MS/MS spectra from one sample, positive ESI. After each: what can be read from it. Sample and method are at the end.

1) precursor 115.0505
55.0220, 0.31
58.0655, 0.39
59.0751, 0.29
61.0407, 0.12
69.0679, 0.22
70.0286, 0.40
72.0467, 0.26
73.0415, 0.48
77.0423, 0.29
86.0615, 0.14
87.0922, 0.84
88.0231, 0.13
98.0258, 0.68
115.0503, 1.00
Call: Ion C4H7N2O2+, likely [M+H]+ of C4H6N2O2; structure open. Energy setting: 4.

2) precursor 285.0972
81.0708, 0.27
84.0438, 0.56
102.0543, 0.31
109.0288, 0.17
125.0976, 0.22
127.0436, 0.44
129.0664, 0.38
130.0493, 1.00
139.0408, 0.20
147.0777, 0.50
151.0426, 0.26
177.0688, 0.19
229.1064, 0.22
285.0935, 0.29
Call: By mass alone: 129.0664 C5H9N2O2+, 109.0288 C6H5O2+, 81.0708 C6H9+. Energy setting: 4.

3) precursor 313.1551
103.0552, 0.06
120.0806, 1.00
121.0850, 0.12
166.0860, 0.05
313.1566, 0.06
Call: [M+H]+ of C18H20N2O3; probably Phe-Phe, NC(Cc1ccccc1)C(=O)NC(Cc1ccccc1)C(=O)O or a near isomer. Class: Carboxylic acids and derivatives. (p = 0.89). Energy setting: 4.
Ranked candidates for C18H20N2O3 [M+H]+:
89% Phe-Phe, NC(Cc1ccccc1)C(=O)NC(Cc1ccccc1)C(=O)O
11% none of these
Peak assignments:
313.1566 precursor
166.0860 C9H12NO2+
120.0806 C8H10N+
103.0552 C8H7+

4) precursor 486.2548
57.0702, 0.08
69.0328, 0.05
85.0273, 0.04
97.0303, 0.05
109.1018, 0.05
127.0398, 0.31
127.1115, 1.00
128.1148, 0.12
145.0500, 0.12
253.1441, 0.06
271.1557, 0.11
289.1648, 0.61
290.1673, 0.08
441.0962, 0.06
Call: Ion C20H40NO12+, likely [M+NH4]+ of C20H36O12; structure open. (p = 0.85). Energy setting: 4.
Ranked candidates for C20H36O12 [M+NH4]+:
23% CCCCCCCC(=O)OCC1OC(OC2OC(CO)C(O)C(O)C2O)C(O)C(O)C1O
15% beta-fructofuranosyl 6-O-octanoyl-glucopyranoside, CCCCCCCC(=O)OCC1OC(OC2(CO)OC(CO)C(O)C2O)C(O)C(O)C1O
7% CCCCCCCC(=O)OCC1OC(OC2C(CO)OC(O)C(O)C2O)C(O)C(O)C1O
3% CCCCCCCC(=O)OC1C(O)C(CO)OC1(CO)OC1OC(CO)C(O)C(O)C1O
3% CCCCCCCC(=O)OCC1OC(O)C(O)C(O)C1OC1OC(CO)C(O)C(O)C1O
49% none of these
Peak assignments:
289.1648 C14H25O6+
253.1441 C14H21O4+
145.0500 C6H9O4+
127.1115 C8H15O+
127.0398 C6H7O3+
109.1018 C8H13+
69.0328 C4H5O+
57.0702 C4H9+

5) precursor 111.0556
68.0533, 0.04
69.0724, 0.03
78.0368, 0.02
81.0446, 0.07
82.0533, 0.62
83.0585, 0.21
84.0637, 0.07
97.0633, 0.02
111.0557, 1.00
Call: Tentative composition C5H7N2O+. The call may need more than this one scan. (p = 0.84). Energy setting: 4.
Ranked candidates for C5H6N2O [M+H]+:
52% Imidazole-4-acetaldehyde, O=CCc1c[nH]cn1
48% none of these
Peak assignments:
111.0557 precursor
81.0446 C4H5N2+ loss of CH2O

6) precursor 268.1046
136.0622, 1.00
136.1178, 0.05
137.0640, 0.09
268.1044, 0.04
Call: Likely Adenosine, Nc1ncnc2c1ncn2C1OC(CO)C(O)C1O (C10H13N5O4, [M+H]+). (p = 0.78). Energy setting: 4.
Ranked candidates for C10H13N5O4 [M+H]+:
78% Adenosine, Nc1ncnc2c1ncn2C1OC(CO)C(O)C1O
22% none of these
Peak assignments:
268.1044 precursor
136.0622 C5H6N5+ protonated adenine

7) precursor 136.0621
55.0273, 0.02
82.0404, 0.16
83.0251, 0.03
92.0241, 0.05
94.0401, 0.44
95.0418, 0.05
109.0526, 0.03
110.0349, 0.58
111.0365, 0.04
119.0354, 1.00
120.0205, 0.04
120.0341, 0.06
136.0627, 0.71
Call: Tentative composition C5H6N5+. The call may need more than this one scan. (p = 0.83). Energy setting: 4.
Peak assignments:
136.0627 precursor
119.0354 C5H3N4+ loss of NH3
94.0401 C4H4N3+ loss of CH2N2
92.0241 C4H2N3+ loss of CH4N2
82.0404 C3H4N3+ loss of C2H2N2

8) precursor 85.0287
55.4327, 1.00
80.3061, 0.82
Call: Tentative composition C4H5O2+. May be an in-source fragment. Much of the strong signal is not assigned to this ion. Energy setting: 4.

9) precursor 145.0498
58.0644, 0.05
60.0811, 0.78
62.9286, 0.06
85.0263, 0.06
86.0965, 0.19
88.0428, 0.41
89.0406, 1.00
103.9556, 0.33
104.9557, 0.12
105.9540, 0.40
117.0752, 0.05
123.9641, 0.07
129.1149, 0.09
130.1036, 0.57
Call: Not annotated. Energy setting: 4.

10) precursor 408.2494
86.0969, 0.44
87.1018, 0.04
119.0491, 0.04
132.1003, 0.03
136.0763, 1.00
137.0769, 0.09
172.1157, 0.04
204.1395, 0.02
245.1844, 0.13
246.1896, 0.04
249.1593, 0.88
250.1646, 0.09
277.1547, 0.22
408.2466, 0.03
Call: Tentatively Tyr-Leu-Ile, CCC(C)C(NC(=O)C(CC(C)C)NC(=O)C(N)Cc1ccc(O)cc1)C(=O)O or a related isomer (C21H33N3O5, [M+H]+). (p = 0.52). Energy setting: 4.
Ranked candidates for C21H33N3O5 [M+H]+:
4% Tyr-Leu-Leu, CC(C)CC(NC(=O)C(CC(C)C)NC(=O)C(N)Cc1ccc(O)cc1)C(=O)O
4% Tyr-Leu-Ile, CCC(C)C(NC(=O)C(CC(C)C)NC(=O)C(N)Cc1ccc(O)cc1)C(=O)O
3% Neurotensin 11-13, CCC(C)C(NC(=O)C(N)Cc1ccc(O)cc1)C(=O)NC(CC(C)C)C(=O)O
3% Leu-Tyr-Ile, CCC(C)C(NC(=O)C(Cc1ccc(O)cc1)NC(=O)C(N)CC(C)C)C(=O)O
86% none of these
Peak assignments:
408.2466 precursor
277.1547 C15H21N2O3+
136.0763 C8H10NO+
119.0491 C8H7O+
86.0969 C5H12N+

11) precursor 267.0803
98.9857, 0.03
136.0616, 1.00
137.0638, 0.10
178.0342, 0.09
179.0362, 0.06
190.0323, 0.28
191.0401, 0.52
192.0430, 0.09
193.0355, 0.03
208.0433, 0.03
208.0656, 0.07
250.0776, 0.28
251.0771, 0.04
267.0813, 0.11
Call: Tentative composition C12H15N2O3S+. The call may need more than this one scan. Energy setting: 4.

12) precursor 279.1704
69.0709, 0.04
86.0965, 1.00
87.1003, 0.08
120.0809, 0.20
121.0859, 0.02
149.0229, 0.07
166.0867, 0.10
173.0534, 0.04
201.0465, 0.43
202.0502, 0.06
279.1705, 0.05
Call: Tentative composition C15H23N2O3+. The call may need more than this one scan. (p = 0.55). Energy setting: 4.
Peak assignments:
279.1705 precursor
166.0867 C9H12NO2+
149.0229 C8H5O3+
120.0809 C8H10N+
86.0965 C5H12N+
69.0709 C5H9+

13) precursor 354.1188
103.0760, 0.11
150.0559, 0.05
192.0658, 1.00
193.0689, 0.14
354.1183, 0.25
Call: Tentative composition C16H20NO8+. (p = 0.76). Energy setting: 4.
Ranked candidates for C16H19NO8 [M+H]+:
16% COc1cc(=O)[nH]c2c(OC3OC(CO)C(O)C(O)C3O)cccc12
5% NCc1cc(=O)oc2cc(OC3OC(CO)C(O)C(O)C3O)ccc12
79% none of these
Peak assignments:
354.1183 precursor
192.0658 C10H10NO3+
150.0559 C8H8NO2+
103.0760 C5H11O2+

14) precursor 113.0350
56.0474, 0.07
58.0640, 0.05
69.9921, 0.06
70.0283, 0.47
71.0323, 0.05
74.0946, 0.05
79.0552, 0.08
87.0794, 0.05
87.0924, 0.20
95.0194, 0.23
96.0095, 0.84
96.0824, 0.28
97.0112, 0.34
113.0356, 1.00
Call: Ion C4H5N2O2+, likely [M+H]+ of C4H4N2O2; structure open. Energy setting: 4.

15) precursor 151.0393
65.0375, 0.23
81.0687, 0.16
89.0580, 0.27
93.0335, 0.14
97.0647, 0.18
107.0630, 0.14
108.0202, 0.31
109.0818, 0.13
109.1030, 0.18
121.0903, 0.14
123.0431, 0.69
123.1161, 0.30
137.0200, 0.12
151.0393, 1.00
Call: Tentative composition C8H7O3+. Energy setting: 4.

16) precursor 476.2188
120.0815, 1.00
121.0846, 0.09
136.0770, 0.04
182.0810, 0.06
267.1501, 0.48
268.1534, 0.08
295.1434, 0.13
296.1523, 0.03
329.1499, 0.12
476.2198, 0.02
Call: Tentatively Phe-Phe-Tyr, NC(Cc1ccccc1)C(=O)NC(Cc1ccccc1)C(=O)NC(Cc1ccc(O)cc1)C(=O)O or a related isomer (C27H29N3O5, [M+H]+). (p = 0.57). Energy setting: 4.
Ranked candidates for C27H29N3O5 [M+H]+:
57% Phe-Phe-Tyr, NC(Cc1ccccc1)C(=O)NC(Cc1ccccc1)C(=O)NC(Cc1ccc(O)cc1)C(=O)O
6% Phe-Tyr-Phe, NC(Cc1ccccc1)C(=O)NC(Cc1ccc(O)cc1)C(=O)NC(Cc1ccccc1)C(=O)O
37% none of these
Peak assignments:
476.2198 precursor
329.1499 C18H21N2O4+
295.1434 C15H21NO5+•
267.1501 C17H19N2O+
182.0810 C9H12NO3+
120.0815 C8H10N+

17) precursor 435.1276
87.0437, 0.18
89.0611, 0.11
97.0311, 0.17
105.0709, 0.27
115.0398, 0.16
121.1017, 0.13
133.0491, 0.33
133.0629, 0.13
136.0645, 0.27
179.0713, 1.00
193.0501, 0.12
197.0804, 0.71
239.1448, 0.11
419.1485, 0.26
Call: By mass alone: 121.1017 C9H13+, 115.0398 C5H7O3+, 87.0437 C4H7O2+. Energy setting: 4.

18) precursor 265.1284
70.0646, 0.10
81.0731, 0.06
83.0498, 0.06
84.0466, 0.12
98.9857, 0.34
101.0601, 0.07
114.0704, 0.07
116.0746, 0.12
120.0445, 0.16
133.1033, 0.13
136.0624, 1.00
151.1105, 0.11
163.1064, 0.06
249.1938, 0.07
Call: By mass alone: 101.0601 C5H9O2+, 83.0498 C5H7O+. Energy setting: 4.

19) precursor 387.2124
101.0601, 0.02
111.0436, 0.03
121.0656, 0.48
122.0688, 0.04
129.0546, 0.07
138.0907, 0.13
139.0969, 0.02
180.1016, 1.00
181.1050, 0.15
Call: Ion C18H31N2O7+, likely [M+NH4]+ of C18H27NO7; structure open. (p = 0.73). Energy setting: 4.
Peak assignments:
180.1016 C10H14NO2+
138.0907 C8H12NO+
129.0546 C6H9O3+
121.0656 C8H9O+

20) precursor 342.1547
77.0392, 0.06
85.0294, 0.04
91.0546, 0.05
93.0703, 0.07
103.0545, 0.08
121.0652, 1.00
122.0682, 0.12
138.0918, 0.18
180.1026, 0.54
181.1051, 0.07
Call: Tentatively CC(=O)NCCc1ccc(OC2OC(CO)C(O)C(O)C2O)cc1 or a related isomer (C16H23NO7, [M+H]+). Class: Organooxygen compounds. (p = 0.61). Energy setting: 4.
Ranked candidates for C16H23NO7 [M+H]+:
61% CC(=O)NCCc1ccc(OC2OC(CO)C(O)C(O)C2O)cc1
39% none of these
Peak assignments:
180.1026 C10H14NO2+
138.0918 C8H12NO+
121.0652 C8H9O+
103.0545 C8H7+
93.0703 C7H9+
91.0546 C7H7+
85.0294 C4H5O2+
77.0392 C6H5+

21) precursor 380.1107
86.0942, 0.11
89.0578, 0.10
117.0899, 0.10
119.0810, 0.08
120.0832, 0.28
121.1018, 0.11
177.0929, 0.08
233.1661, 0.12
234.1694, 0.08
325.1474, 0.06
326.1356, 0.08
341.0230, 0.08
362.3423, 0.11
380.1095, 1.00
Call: The ion is C16H23KNO7+. This ion alone may not settle the call. Energy setting: 4.

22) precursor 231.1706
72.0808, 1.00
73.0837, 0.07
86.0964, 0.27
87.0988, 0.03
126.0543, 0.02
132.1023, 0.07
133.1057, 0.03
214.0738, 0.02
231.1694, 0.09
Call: Ion C11H23N2O3+, likely [M+H]+ of C11H22N2O3; structure open. Class: Carboxylic acids and derivatives. (p = 0.96). Energy setting: 4.
Ranked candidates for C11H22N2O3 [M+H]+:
13% Valylleucine, CC(C)CC(NC(=O)C(N)C(C)C)C(=O)O
9% ValylIsoleucine, CCC(C)C(NC(=O)C(N)C(C)C)C(=O)O
78% none of these
Peak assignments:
231.1694 precursor
132.1023 C6H14NO2+ loss of C5H9NO
86.0964 C5H12N+
72.0808 C4H10N+

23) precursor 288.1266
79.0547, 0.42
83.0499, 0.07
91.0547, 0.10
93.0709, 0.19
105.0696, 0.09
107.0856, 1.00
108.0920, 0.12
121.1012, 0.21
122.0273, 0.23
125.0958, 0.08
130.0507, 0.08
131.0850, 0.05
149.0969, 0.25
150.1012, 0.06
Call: Ion C13H22NO4S+, likely [M+H]+ of C13H21NO4S; structure open. Class: Carboxylic acids and derivatives. (p = 0.83). Energy setting: 4.
Peak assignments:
149.0969 C10H13O+
131.0850 C10H11+
130.0507 C5H8NO3+
125.0958 C8H13O+
122.0273 C3H8NO2S+
121.1012 C9H13+
107.0856 C8H11+
105.0696 C8H9+
93.0709 C7H9+
91.0547 C7H7+
83.0499 C5H7O+
79.0547 C6H7+

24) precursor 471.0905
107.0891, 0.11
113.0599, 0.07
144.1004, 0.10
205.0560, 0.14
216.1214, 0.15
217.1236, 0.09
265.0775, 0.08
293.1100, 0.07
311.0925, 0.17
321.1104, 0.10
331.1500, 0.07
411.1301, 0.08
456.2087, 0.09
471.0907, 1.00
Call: By mass alone: 113.0599 C6H9O2+. Energy setting: 4.

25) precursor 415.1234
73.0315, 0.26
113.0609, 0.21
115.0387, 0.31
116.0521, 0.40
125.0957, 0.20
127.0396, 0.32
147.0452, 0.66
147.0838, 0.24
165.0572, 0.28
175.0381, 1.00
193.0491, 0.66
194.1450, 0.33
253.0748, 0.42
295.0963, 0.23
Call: Tentative composition C18H23O11+. Energy setting: 4.

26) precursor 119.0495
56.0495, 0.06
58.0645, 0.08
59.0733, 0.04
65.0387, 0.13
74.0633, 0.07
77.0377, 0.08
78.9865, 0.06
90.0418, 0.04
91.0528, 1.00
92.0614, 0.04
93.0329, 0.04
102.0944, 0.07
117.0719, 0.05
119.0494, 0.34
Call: The ion is C8H7O+. May be an in-source fragment. Energy setting: 4.

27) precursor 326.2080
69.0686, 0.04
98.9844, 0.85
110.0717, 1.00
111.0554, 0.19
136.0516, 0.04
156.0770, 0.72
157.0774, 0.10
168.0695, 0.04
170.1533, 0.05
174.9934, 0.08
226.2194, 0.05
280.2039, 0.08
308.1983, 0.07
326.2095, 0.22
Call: Ion C16H28N3O4+, likely [M+H]+ of C16H27N3O4; structure open. Class: Carboxylic acids and derivatives. (p = 0.90). Energy setting: 4.
Ranked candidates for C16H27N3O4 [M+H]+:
12% 3-hydroxydecanoyl histidine, CCCCCCCC(O)CC(=O)NC(Cc1cnc[nH]1)C(=O)O (in silico)
88% none of these
Peak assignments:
326.2095 precursor
308.1983 C16H26N3O3+ loss of H2O
280.2039 C15H26N3O2+ loss of CH2O2
156.0770 C6H10N3O2+
136.0516 C6H6N3O+
111.0554 C5H7N2O+
110.0717 C5H8N3+

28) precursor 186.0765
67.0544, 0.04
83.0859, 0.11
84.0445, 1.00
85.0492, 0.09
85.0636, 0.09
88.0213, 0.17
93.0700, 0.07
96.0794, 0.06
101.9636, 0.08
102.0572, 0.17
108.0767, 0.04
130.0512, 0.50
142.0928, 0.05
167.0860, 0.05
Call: Ion C8H12NO4+, likely [M+H]+ of C8H11NO4; structure open. Class: Carboxylic acids and derivatives. (p = 0.87). Energy setting: 4.
Peak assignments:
130.0512 C5H8NO3+ loss of C3H4O
93.0700 C7H9+ loss of CH3NO4
84.0445 C4H6NO+
83.0859 C6H11+
67.0544 C5H7+

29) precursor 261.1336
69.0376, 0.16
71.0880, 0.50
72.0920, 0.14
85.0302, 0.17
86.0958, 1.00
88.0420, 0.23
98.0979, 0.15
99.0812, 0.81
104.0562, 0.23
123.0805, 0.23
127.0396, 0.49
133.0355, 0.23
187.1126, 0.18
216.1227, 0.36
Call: Precursor loses C6H10O5 to 99.0812. By mass alone: 127.0396 C6H7O3+, 99.0812 C6H11O+. Energy setting: 4.
